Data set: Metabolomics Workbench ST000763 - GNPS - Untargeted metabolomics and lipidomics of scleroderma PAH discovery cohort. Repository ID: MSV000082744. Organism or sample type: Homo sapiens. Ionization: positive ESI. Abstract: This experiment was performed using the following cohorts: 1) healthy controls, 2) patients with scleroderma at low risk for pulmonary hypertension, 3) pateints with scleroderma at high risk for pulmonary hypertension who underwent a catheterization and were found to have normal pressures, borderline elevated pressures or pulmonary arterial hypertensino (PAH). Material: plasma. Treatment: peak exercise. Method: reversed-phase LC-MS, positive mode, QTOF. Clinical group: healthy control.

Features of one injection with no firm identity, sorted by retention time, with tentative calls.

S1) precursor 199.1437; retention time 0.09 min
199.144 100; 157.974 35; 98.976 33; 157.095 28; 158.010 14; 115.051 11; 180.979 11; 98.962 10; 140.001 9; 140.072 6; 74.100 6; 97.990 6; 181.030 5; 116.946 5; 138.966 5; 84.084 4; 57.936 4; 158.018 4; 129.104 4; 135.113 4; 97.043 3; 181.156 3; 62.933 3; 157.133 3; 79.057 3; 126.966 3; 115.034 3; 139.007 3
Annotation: Tentative composition C10H19N2O2+. The call may need more than this one scan.

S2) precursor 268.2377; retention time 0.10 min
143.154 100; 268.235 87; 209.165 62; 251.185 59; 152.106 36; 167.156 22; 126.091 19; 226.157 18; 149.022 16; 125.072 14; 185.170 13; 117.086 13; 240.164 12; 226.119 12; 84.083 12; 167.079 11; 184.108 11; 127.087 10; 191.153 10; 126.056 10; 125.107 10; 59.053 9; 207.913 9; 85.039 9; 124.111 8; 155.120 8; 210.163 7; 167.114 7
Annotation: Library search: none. No formula scored well. Neutral losses: C3H9N to 209.165. By mass alone: 143.154 C8H19N2+, 127.087 C6H11N2O+, 125.107 C7H13N2+, 124.111 C8H14N+, 85.039 C3H5N2O+.

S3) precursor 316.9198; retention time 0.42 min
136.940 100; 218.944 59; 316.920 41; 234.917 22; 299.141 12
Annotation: Reads as salt cluster ion (C4H9O8PNaK2+). Confidence 0.97.

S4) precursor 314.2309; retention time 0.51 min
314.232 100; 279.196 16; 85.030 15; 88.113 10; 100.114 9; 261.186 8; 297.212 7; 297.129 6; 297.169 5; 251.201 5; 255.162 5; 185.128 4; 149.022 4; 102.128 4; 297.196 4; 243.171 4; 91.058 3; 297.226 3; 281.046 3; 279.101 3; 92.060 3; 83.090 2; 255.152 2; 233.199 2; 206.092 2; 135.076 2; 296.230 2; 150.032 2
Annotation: Tentative composition C17H32NO4+. This scan alone may not settle the call.

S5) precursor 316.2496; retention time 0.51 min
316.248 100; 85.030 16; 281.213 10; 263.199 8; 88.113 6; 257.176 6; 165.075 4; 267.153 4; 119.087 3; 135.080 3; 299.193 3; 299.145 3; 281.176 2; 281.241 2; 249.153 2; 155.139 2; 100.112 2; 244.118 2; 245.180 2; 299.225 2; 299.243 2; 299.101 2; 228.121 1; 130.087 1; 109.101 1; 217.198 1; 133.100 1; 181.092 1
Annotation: The ion is C17H34NO4+. This scan alone may not settle the call.

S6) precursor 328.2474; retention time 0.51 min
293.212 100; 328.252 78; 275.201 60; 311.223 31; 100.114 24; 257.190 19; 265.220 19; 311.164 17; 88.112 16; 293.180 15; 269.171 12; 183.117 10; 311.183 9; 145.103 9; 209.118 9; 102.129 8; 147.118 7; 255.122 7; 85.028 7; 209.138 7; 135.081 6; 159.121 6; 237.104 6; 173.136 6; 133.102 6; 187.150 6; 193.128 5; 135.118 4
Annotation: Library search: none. Tentative formulas, best first: C18H34NO4+ (46% of fragment height). Assuming C18H34NO4+: fragment formulas: 311.223 C18H31O4+, 293.212 C18H29O3+, 275.201 C18H27O2+, 257.190 C18H25O+, 135.081 C9H11O+, 85.028 C4H5O2+.

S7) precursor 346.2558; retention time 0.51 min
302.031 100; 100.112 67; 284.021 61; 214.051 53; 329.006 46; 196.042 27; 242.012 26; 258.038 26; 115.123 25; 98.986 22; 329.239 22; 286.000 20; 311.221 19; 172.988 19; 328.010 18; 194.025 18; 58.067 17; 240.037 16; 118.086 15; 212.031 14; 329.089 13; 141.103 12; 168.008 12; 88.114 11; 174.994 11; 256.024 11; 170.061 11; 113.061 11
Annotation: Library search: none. No formula scored well. By mass alone: 141.103 C7H13N2O+, 118.086 C5H12NO2+, 115.123 C6H15N2+, 100.112 C6H14N+.

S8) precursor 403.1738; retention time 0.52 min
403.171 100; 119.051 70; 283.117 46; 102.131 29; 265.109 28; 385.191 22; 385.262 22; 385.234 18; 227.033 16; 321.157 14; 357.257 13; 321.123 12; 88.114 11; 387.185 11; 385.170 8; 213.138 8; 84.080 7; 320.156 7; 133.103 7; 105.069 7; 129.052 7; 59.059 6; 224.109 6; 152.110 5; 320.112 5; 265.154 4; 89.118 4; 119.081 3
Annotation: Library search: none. No formula scored well. By mass alone: 105.069 C8H9+, 84.080 C5H10N+.
